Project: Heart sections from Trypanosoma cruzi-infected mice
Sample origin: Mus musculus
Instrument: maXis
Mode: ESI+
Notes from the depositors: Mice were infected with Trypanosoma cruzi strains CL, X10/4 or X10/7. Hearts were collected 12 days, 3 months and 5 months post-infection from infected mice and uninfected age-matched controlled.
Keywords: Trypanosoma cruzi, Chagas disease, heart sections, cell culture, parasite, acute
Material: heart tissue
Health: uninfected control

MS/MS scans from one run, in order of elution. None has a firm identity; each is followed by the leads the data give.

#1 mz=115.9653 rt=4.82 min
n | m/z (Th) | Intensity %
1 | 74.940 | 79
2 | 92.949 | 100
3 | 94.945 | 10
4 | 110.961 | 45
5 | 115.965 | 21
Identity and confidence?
Likely nickel adduct ion: NiC2H4NO+. Estimated probability 0.61.

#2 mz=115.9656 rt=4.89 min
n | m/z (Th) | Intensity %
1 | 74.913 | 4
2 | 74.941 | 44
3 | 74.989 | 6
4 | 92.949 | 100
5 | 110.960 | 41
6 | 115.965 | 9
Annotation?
Likely nickel adduct ion: NiC2H4NO+. Estimated probability 0.61.

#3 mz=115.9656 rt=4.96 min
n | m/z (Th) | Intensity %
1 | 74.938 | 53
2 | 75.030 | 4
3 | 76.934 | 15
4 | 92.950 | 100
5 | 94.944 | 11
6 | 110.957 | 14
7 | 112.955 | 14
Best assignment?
Likely inorganic or metal-containing ion. Estimated probability 0.80.

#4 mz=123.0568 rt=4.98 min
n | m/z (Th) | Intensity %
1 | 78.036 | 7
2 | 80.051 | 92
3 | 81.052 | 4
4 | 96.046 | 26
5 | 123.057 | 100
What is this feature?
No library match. Formula: undetermined. Neutral losses: HCN to 96.046, HNCO to 80.051. Low-mass fragments fit 80.051 C5H6N+.

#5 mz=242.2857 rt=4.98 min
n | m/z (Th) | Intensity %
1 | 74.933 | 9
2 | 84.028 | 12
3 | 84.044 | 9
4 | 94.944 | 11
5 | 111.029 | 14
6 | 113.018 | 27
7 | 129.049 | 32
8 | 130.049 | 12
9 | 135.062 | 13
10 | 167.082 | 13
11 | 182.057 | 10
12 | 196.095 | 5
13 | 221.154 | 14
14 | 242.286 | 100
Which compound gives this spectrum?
Tentative composition C16H36N+. A better scan would help confirm this.

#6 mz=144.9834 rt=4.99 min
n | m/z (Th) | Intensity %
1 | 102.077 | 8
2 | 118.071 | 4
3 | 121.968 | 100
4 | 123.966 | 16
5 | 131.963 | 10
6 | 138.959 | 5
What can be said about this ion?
Likely inorganic or metal-containing ion. Estimated probability 0.80.

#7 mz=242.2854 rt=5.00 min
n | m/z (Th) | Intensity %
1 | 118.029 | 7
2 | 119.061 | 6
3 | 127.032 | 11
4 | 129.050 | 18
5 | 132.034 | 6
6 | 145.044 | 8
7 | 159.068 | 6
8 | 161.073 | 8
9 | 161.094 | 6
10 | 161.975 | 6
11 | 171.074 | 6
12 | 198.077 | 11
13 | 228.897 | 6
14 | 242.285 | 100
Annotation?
Tentative composition C16H36N+. A better scan would help confirm this.

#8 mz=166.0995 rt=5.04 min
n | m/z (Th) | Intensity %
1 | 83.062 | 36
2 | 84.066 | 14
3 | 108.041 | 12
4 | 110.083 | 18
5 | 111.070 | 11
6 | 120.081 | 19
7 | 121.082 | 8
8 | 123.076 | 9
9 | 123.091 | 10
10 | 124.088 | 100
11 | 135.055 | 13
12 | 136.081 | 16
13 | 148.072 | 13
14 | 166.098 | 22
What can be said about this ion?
Tentative composition C8H12N3O+. A better scan would help confirm this. Estimated probability 0.77.
Peaks: 83.062: C4H7N2+ loss of C4H5NO; 124.088: C6H10N3+ loss of C2H2O; 135.055: C7H7N2O+ loss of CH5N; 166.098: C8H12N3O+ precursor
Possible structures for C8H11N3O [M+H]+ (probability): N-(2,5-dimethylpyrimidin-4-yl)acetamide, CC(=O)Nc1nc(C)ncc1C (in silico) (0.06); CC(=O)Nc1cnc(C)nc1C (in silico) (0.03); CC(=O)Nc1nc(C)cnc1C (in silico) (0.03); other (0.88)

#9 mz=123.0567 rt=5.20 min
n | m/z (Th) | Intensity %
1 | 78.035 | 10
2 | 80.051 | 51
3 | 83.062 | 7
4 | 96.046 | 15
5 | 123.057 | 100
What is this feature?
Likely Nicotinamide, NC(=O)c1cccnc1 (C6H6N2O, [M+H]+). A better scan would help confirm this. Estimated probability 0.83.
Peaks: 78.035: C5H4N+ loss of CH3NO; 80.051: C5H6N+ loss of HNCO; 96.046: C5H6NO+ loss of HCN; 123.057: C6H7N2O+ precursor
Possible structures for C6H6N2O [M+H]+ (probability): Nicotinamide, NC(=O)c1cccnc1 (0.83); other (0.17)

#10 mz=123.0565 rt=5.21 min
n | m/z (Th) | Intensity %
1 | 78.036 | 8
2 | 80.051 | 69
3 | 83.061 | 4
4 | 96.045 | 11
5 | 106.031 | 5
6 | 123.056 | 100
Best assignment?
Likely Nicotinamide, NC(=O)c1cccnc1 (C6H6N2O, [M+H]+). Likely class: Pyridines and derivatives. Estimated probability 0.89.
Peaks: 78.036: C5H4N+ loss of CH3NO; 80.051: C5H6N+ loss of HNCO; 96.045: C5H6NO+ loss of HCN; 106.031: C6H4NO+ loss of NH3; 123.056: C6H7N2O+ precursor
Possible structures for C6H6N2O [M+H]+ (probability): Nicotinamide, NC(=O)c1cccnc1 (0.89); other (0.11)

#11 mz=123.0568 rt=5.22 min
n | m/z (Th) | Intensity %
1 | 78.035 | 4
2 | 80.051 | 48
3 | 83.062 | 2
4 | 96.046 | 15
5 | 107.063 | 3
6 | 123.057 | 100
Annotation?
Likely Nicotinamide, NC(=O)c1cccnc1 (C6H6N2O, [M+H]+). A better scan would help confirm this. Estimated probability 0.74.
Peaks: 78.035: C5H4N+ loss of CH3NO; 80.051: C5H6N+ loss of HNCO; 96.046: C5H6NO+ loss of HCN; 123.057: C6H7N2O+ precursor
Possible structures for C6H6N2O [M+H]+ (probability): Nicotinamide, NC(=O)c1cccnc1 (0.74); other (0.26)

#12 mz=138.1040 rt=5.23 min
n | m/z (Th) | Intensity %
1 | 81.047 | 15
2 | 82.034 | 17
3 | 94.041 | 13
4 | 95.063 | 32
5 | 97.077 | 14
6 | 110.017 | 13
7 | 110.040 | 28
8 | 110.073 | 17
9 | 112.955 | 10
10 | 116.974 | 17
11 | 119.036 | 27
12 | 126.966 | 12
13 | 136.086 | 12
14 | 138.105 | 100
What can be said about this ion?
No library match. Formula: undetermined. Neutral losses: C2H4 to 110.073. Low-mass fragments fit 81.047 C4H5N2+.

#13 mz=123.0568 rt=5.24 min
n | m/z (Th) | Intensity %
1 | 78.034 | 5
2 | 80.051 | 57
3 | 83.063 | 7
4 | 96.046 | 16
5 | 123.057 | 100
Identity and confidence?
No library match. Formula: undetermined. Neutral losses: HCN to 96.046, HNCO to 80.051. Low-mass fragments fit 80.051 C5H6N+.

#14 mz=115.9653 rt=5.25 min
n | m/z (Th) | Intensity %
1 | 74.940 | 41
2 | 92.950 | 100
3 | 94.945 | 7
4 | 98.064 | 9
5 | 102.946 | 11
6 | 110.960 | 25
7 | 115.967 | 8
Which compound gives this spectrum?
Likely inorganic or metal-containing ion. Estimated probability 0.80.

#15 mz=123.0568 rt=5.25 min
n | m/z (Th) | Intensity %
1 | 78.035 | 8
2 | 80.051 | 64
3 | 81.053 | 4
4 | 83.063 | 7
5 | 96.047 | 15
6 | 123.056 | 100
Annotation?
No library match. Formula: undetermined. Neutral losses: HCN to 96.047, HNCO to 80.051, CH3NO to 78.035. Low-mass fragments fit 96.047 C5H6NO+, 83.063 C4H7N2+, 80.051 C5H6N+, 78.035 C5H4N+.

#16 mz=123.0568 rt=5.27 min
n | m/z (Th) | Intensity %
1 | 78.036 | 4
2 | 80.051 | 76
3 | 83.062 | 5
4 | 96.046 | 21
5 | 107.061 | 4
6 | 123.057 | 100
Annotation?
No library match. Formula: undetermined. Neutral losses: HCN to 96.046, HNCO to 80.051. Low-mass fragments fit 83.062 C4H7N2+, 80.051 C5H6N+.

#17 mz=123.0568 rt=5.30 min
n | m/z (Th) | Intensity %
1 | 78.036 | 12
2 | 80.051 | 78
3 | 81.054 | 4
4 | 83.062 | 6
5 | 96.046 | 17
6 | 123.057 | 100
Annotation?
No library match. Formula: undetermined. Neutral losses: HCN to 96.046, HNCO to 80.051, CH3NO to 78.036. Low-mass fragments fit 83.062 C4H7N2+, 80.051 C5H6N+.

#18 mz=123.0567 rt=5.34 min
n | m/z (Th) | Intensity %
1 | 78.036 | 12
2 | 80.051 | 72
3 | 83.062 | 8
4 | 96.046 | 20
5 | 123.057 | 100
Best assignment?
Likely Nicotinamide, NC(=O)c1cccnc1 (C6H6N2O, [M+H]+). Likely class: Pyridines and derivatives. A better scan would help confirm this. Estimated probability 0.80.
Peaks: 78.036: C5H4N+ loss of CH3NO; 80.051: C5H6N+ loss of HNCO; 96.046: C5H6NO+ loss of HCN; 123.057: C6H7N2O+ precursor
Possible structures for C6H6N2O [M+H]+ (probability): Nicotinamide, NC(=O)c1cccnc1 (0.80); other (0.20)

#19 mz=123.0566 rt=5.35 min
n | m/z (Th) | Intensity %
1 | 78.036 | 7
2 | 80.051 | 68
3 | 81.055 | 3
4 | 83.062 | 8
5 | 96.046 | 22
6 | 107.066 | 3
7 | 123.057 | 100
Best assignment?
Likely Nicotinamide, NC(=O)c1cccnc1 (C6H6N2O, [M+H]+). Estimated probability 0.88.
Peaks: 78.036: C5H4N+ loss of CH3NO; 80.051: C5H6N+ loss of HNCO; 96.046: C5H6NO+ loss of HCN; 123.057: C6H7N2O+ precursor
Possible structures for C6H6N2O [M+H]+ (probability): Nicotinamide, NC(=O)c1cccnc1 (0.88); other (0.12)

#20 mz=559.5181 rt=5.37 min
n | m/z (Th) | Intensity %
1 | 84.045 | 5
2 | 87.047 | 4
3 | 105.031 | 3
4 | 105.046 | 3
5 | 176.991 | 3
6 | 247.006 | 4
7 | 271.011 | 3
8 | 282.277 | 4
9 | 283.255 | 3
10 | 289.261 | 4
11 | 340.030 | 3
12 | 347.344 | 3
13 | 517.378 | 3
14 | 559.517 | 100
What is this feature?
Composition C34H68N2NaO2+; not identified further. Another ion of the same compound would help confirm this.

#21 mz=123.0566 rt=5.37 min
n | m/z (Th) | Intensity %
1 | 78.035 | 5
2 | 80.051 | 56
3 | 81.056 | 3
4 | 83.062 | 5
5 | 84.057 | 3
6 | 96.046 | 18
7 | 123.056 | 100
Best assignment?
Likely Nicotinamide, NC(=O)c1cccnc1 (C6H6N2O, [M+H]+). Estimated probability 0.89.
Peaks: 78.035: C5H4N+ loss of CH3NO; 80.051: C5H6N+ loss of HNCO; 96.046: C5H6NO+ loss of HCN; 123.056: C6H7N2O+ precursor
Possible structures for C6H6N2O [M+H]+ (probability): Nicotinamide, NC(=O)c1cccnc1 (0.89); other (0.11)

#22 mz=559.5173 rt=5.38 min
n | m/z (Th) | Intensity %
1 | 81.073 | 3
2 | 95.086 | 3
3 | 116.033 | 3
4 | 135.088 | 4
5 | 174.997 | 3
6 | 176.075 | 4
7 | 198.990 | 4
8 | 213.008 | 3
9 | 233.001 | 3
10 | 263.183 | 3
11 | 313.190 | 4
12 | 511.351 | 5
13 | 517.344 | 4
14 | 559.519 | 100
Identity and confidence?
Composition C34H68N2NaO2+; not identified further. Another ion of the same compound would help confirm this.

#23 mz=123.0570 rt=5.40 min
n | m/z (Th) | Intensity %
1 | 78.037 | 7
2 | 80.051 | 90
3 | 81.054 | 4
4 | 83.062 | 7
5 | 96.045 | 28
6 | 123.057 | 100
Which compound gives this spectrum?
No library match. Formula: undetermined. Neutral losses: HNCO to 80.051. Low-mass fragments fit 83.062 C4H7N2+, 80.051 C5H6N+.

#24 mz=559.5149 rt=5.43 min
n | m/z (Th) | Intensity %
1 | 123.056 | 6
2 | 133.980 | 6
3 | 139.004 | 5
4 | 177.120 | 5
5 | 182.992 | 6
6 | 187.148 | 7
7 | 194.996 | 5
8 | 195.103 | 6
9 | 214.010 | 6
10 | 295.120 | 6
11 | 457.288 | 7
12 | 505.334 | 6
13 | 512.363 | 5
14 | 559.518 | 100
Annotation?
Composition C34H68N2NaO2+; not identified further. Another ion of the same compound would help confirm this.

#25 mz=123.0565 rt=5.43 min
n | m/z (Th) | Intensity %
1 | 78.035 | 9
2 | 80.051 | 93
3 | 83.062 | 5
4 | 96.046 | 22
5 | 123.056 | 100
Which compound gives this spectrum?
Likely Nicotinamide, NC(=O)c1cccnc1 (C6H6N2O, [M+H]+). Estimated probability 0.89.
Peaks: 78.035: C5H4N+ loss of CH3NO; 80.051: C5H6N+ loss of HNCO; 96.046: C5H6NO+ loss of HCN; 123.056: C6H7N2O+ precursor
Possible structures for C6H6N2O [M+H]+ (probability): Nicotinamide, NC(=O)c1cccnc1 (0.89); other (0.11)

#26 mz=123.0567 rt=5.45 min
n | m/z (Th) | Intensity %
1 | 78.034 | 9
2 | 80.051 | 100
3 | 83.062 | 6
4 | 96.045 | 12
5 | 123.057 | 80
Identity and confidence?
Likely Nicotinamide, NC(=O)c1cccnc1 (C6H6N2O, [M+H]+). Likely class: Pyridines and derivatives. A better scan would help confirm this. Estimated probability 0.78.
Peaks: 78.034: C5H4N+ loss of CH3NO; 80.051: C5H6N+ loss of HNCO; 96.045: C5H6NO+ loss of HCN; 123.057: C6H7N2O+ precursor
Possible structures for C6H6N2O [M+H]+ (probability): Nicotinamide, NC(=O)c1cccnc1 (0.78); other (0.22)

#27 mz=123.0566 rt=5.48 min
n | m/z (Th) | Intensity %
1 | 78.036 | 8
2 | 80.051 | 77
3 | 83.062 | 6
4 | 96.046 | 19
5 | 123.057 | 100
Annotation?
Likely Nicotinamide, NC(=O)c1cccnc1 (C6H6N2O, [M+H]+). Likely class: Pyridines and derivatives. A better scan would help confirm this. Estimated probability 0.80.
Peaks: 80.051: C5H6N+ loss of HNCO; 96.046: C5H6NO+ loss of HCN; 123.057: C6H7N2O+ precursor
Possible structures for C6H6N2O [M+H]+ (probability): Nicotinamide, NC(=O)c1cccnc1 (0.80); other (0.20)

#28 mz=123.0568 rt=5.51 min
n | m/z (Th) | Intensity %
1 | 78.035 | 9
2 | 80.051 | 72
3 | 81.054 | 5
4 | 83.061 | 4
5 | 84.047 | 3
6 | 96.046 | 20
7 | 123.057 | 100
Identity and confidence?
Likely Nicotinamide, NC(=O)c1cccnc1 (C6H6N2O, [M+H]+). Likely class: Pyridines and derivatives. A better scan would help confirm this. Estimated probability 0.80.
Peaks: 78.035: C5H4N+ loss of CH3NO; 80.051: C5H6N+ loss of HNCO; 84.047: C4H6NO+ loss of C2HN; 96.046: C5H6NO+ loss of HCN; 123.057: C6H7N2O+ precursor
Possible structures for C6H6N2O [M+H]+ (probability): Nicotinamide, NC(=O)c1cccnc1 (0.80); other (0.20)

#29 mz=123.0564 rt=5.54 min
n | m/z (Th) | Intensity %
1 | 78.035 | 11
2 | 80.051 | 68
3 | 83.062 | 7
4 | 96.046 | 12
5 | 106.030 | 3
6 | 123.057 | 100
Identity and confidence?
Likely Nicotinamide, NC(=O)c1cccnc1 (C6H6N2O, [M+H]+). Likely class: Pyridines and derivatives. Estimated probability 0.89.
Peaks: 78.035: C5H4N+ loss of CH3NO; 80.051: C5H6N+ loss of HNCO; 96.046: C5H6NO+ loss of HCN; 106.030: C6H4NO+ loss of NH3; 123.057: C6H7N2O+ precursor
Possible structures for C6H6N2O [M+H]+ (probability): Nicotinamide, NC(=O)c1cccnc1 (0.89); other (0.11)
